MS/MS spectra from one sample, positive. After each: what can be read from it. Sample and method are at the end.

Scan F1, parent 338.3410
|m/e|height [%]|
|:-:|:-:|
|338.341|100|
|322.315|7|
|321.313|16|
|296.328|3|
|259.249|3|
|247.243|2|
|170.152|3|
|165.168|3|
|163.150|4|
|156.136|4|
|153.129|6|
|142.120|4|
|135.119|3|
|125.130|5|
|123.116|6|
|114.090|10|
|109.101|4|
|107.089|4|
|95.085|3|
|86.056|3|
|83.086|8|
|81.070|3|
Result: Likely the lipid FA 22:1 amide (C22H43NO, [M+H]+). Observed at 689 s.

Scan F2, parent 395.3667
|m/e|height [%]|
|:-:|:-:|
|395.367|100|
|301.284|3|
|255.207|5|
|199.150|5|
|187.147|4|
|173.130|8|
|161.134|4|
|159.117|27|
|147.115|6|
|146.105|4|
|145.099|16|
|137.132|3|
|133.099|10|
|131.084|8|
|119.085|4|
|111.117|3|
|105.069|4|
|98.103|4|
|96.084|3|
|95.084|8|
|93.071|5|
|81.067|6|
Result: Tentative composition C29H47+. A better scan would help confirm this. Observed at 691 s.

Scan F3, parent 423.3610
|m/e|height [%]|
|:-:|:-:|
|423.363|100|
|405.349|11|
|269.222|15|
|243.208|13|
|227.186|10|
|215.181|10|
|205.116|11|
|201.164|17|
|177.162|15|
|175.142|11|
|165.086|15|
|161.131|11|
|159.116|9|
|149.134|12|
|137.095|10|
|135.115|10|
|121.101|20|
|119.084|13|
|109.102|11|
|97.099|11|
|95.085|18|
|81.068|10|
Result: Composition C30H47O+; not identified further. Observed at 692 s.

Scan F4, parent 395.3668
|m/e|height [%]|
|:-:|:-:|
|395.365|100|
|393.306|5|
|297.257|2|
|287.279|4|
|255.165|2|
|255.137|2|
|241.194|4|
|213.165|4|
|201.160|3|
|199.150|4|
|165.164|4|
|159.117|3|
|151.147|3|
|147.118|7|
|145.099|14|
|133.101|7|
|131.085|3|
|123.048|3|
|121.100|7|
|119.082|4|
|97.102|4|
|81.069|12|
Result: Tentative composition C29H47+. A better scan would help confirm this. Observed at 692 s.

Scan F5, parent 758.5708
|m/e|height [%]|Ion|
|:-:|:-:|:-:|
|758.569|40|C42H81NO8P+ precursor|
|185.075|6||
|184.073|100|C5H15NO4P+|
Result: Likely the lipid PC 34:2 (C42H80NO8P, [M+H]+). A better scan would help confirm this. Estimated probability 0.85. Observed at 692 s.

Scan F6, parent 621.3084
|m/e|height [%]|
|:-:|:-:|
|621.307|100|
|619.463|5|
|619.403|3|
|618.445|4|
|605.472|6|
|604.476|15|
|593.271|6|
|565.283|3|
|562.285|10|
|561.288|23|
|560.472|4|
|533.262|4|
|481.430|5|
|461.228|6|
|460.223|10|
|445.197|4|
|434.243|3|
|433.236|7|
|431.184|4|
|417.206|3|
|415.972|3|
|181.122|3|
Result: Tentative composition C37H41N4O5+. A better scan would help confirm this. Observed at 693 s.

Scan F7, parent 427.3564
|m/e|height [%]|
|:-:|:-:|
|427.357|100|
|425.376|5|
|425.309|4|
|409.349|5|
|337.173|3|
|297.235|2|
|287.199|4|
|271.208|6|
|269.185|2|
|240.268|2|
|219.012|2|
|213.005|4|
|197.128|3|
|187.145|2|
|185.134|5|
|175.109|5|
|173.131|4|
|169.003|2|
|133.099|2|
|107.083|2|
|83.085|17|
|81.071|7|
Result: Tentative composition C29H47O2+. Observed at 693 s.

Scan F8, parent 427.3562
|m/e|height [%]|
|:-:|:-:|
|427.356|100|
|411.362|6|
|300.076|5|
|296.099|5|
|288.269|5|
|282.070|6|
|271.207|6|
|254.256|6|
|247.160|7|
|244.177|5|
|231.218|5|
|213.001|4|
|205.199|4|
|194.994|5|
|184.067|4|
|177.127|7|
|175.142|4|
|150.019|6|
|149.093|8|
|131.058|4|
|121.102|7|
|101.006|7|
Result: Tentative composition C29H47O2+. Observed at 696 s.

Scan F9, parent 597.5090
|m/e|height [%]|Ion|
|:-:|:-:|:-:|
|597.515|32||
|595.267|6||
|505.057|5||
|300.253|17||
|299.257|100|C18H35O3+|
|281.245|12|C18H33O2+|
|263.238|5||
|254.227|5||
|253.213|33||
|237.222|5||
|235.206|38|C16H27O+|
|218.193|5||
|217.194|27|C16H25+|
|191.172|5||
|161.130|8||
|149.135|8||
|140.156|5||
|135.115|10||
|133.101|5|C10H13+|
|125.131|9||
|111.116|7|C8H15+|
|81.069|15|C6H9+|
Result: Tentative composition C36H69O6+. Another ion of the same compound would help confirm this. Estimated probability 0.65. Observed at 696 s.

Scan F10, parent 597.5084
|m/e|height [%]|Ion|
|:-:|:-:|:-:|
|597.512|10|C36H69O6+ precursor|
|300.260|16||
|299.258|100|C18H35O3+|
|281.245|6|C18H33O2+|
|253.214|20|C16H29O2+|
|235.205|15|C16H27O+|
|217.193|13|C16H25+|
|111.114|4||
Result: Tentative composition C36H69O6+. Estimated probability 0.81. Observed at 698 s.

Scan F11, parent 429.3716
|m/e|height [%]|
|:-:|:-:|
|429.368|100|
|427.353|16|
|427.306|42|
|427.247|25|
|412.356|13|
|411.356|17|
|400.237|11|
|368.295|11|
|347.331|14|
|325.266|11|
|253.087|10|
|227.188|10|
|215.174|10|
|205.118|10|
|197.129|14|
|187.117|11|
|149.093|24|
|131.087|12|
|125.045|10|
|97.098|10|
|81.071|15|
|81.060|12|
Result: No confident formula. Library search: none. Observed at 698 s.

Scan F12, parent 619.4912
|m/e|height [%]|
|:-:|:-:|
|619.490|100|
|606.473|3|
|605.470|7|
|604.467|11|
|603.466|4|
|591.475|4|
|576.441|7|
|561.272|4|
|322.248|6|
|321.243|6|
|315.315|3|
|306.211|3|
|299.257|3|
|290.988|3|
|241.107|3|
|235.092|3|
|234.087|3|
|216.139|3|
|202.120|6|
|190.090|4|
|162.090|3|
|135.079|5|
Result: Tentative composition C36H68NaO6+. A better scan would help confirm this. Observed at 699 s.

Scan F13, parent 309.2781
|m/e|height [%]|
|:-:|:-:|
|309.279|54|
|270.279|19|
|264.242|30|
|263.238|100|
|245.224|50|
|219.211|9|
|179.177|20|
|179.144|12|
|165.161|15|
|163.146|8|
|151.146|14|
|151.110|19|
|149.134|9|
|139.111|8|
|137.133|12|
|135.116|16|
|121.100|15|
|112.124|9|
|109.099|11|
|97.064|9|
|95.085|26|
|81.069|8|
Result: Composition C20H37O2+; not identified further. A better scan would help confirm this. Observed at 701 s.

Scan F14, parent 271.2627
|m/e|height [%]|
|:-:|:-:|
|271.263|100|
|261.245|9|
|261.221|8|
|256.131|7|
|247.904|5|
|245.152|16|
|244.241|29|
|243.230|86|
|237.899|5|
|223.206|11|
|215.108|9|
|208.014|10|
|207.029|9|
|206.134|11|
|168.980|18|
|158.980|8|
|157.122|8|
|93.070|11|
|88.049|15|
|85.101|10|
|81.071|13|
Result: Ion C17H35O2+, likely [M+H]+ of C17H34O2; structure open. Observed at 701 s.

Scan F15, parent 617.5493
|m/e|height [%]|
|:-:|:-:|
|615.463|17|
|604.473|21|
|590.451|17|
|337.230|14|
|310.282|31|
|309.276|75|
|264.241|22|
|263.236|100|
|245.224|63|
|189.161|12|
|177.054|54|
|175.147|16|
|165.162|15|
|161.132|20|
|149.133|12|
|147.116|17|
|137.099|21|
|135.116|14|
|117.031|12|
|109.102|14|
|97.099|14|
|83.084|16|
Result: Tentative composition C40H73O4+. Another ion of the same compound would help confirm this. Observed at 703 s.

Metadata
Acquired on: maXis
Run type: pooled QC
Title: CalTech murine model autism study
